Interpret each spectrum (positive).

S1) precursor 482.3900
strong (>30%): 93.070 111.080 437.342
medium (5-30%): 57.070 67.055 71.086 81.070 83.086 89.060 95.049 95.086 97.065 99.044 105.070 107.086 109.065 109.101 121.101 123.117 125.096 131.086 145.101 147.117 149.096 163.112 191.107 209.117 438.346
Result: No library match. Formula: undetermined. Fragments with one fitting formula: 147.117 C11H15+, 145.101 C11H13+, 131.086 C10H11+, 123.117 C9H15+, 109.101 C8H13+, 107.086 C8H11+, 105.070 C8H9+, 97.065 C6H9O+, 95.086 C7H11+, 93.070 C7H9+, 89.060 C4H9O2+, 83.086 C6H11+, 81.070 C6H9+, 71.086 C5H11+, 67.055 C5H7+, 57.070 C4H9+. Often a marker: 89.060 (polyethylene glycol unit); isomers are possible. RT 6.0 min.

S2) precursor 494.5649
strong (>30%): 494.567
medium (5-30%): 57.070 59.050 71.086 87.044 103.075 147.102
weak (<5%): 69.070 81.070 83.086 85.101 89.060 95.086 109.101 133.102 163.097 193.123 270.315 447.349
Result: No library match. Formula: undetermined. Fragments with one fitting formula: 95.086 C7H11+, 89.060 C4H9O2+, 87.044 C4H7O2+, 85.101 C6H13+, 83.086 C6H11+, 81.070 C6H9+, 71.086 C5H11+, 69.070 C5H9+, 59.050 C3H7O+, 57.070 C4H9+. Often a marker: 89.060 (polyethylene glycol unit); isomers are possible. RT 6.2 min.

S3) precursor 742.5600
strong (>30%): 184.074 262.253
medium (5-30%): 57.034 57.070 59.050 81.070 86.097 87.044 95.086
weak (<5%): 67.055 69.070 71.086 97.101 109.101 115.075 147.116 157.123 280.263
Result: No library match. Ranked ion formulas (unconfirmed): C45H76NO7+ (score 0.58, explains 100%); C38H81NO10P+ (score 0.17, explains 100%). Under C45H76NO7+: assigned ions: 262.253 C18H32N+, 97.101 C7H13+, 95.086 C7H11+, 87.044 C4H7O2+, 86.097 C5H12N+, 81.070 C6H9+, 59.050 C3H7O+, 57.070 C4H9+, 57.034 C3H5O+. RT 6.7 min.

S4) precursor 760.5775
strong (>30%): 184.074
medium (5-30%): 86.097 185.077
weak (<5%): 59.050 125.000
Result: Probably PC 34:2, C42H80NO8P, as [M+H]+. What was isolated is the M+2 isotope of that ion. (p = 0.75). RT 7.0 min.

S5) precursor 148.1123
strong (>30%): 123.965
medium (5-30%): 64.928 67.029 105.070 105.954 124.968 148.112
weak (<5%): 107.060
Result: Composition C10H14N+; not identified further. This scan alone may not settle the call. Much of the strong signal is not assigned to this ion. RT 7.1 min.

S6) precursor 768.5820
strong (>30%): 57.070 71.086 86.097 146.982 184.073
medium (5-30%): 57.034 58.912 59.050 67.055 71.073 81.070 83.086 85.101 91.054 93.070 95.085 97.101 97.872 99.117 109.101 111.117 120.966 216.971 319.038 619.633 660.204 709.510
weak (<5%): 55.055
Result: Tentative composition C42H84NNaO7P+. (p = 0.85). RT 7.3 min.
Peak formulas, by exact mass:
146.982 C2H5NaO4P+
111.117 C8H15+
109.101 C8H13+
99.117 C7H15+
97.101 C7H13+
95.085 C7H11+
93.070 C7H9+
91.054 C7H7+
86.097 C5H12N+
85.101 C6H13+
83.086 C6H11+
81.070 C6H9+
71.086 C5H11+
67.055 C5H7+
59.050 C3H7O+
57.070 C4H9+
57.034 C3H5O+
55.055 C4H7+

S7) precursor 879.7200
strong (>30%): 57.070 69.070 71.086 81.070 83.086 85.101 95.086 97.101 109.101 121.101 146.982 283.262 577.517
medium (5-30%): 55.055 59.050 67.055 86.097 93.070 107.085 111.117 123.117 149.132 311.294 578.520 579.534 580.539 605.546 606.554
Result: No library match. Formula: undetermined. Fragments with one fitting formula: 149.132 C11H17+, 123.117 C9H15+, 111.117 C8H15+, 109.101 C8H13+, 107.085 C8H11+, 97.101 C7H13+, 95.086 C7H11+, 93.070 C7H9+, 86.097 C5H12N+, 85.101 C6H13+, 83.086 C6H11+, 81.070 C6H9+, 71.086 C5H11+, 69.070 C5H9+, 67.055 C5H7+, 59.050 C3H7O+, 57.070 C4H9+, 55.055 C4H7+. RT 7.6 min.

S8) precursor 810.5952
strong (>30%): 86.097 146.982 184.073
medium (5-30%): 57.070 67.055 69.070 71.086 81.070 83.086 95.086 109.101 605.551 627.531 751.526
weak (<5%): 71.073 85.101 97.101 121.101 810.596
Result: Tentative composition C46H85NO8P+. This scan alone may not settle the call. (p = 0.57). RT 7.7 min.
Peak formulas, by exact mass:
810.596 C46H85NO8P+ precursor
751.526 C43H76O8P+ (loss of C3H9N)
627.531 C41H71O4+
605.551 C39H73O4+
184.073 C5H15NO4P+
109.101 C8H13+
97.101 C7H13+
95.086 C7H11+
86.097 C5H12N+
83.086 C6H11+
81.070 C6H9+
71.086 C5H11+
69.070 C5H9+
67.055 C5H7+
57.070 C4H9+

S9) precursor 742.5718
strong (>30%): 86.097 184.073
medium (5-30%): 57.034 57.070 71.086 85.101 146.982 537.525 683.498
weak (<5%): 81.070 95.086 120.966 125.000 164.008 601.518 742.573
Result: Tentative composition C40H82NNaO7P+. (p = 0.53). RT 7.7 min.
Peak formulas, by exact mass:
742.573 C40H82NNaO7P+ precursor
683.498 C37H73NaO7P+ (loss of C3H9N)
537.525 C35H69O3+
164.008 C2H8NNaO4P+
146.982 C2H5NaO4P+
86.097 C5H12N+
85.101 C6H13+
71.086 C5H11+
57.070 C4H9+
57.034 C3H5O+

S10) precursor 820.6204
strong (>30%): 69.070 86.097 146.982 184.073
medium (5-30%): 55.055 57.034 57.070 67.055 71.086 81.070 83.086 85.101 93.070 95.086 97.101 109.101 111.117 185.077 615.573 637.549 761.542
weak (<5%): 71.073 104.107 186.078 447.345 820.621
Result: Probably PC O-40:6, C48H86NO7P, as [M+H]+. (p = 0.72). RT 7.7 min.
Peak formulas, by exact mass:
820.621 C48H87NO7P+ precursor
615.573 C41H75O3+
184.073 C5H15NO4P+
111.117 C8H15+
109.101 C8H13+
97.101 C7H13+
95.086 C7H11+
93.070 C7H9+
86.097 C5H12N+
85.101 C6H13+
83.086 C6H11+
81.070 C6H9+
71.086 C5H11+
69.070 C5H9+
67.055 C5H7+
57.070 C4H9+
57.034 C3H5O+
55.055 C4H7+

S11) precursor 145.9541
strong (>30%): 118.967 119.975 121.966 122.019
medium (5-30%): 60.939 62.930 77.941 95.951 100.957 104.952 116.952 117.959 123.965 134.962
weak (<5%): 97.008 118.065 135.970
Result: Likely inorganic or metal-containing ion. (p = 0.80). RT 8.9 min.

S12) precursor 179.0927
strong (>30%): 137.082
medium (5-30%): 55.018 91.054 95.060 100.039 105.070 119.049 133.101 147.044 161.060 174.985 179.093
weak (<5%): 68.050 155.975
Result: Tentative composition C8H11N4O+. The call may need more than this one scan. (p = 0.68). RT 9.0 min.
Peak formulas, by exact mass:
179.093 C8H11N4O+ precursor
137.082 C6H9N4+ (loss of C2H2O)
95.060 C5H7N2+ (loss of C3H4N2O)
68.050 C4H6N+
55.018 C3H3O+

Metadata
Source: Homo sapiens
Mass spectrometer: Q Exactive
Preparation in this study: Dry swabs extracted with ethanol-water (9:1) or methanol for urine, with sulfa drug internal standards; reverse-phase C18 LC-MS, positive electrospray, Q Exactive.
Extract: ethanol-water (9:1)
Clinical group: healthy
Material: arm skin
Method: C18 positive ESI, Q Exactive
Title: Amerindians UrbanizationGradient
Keywords: feces, urine, skin, urban
MassIVE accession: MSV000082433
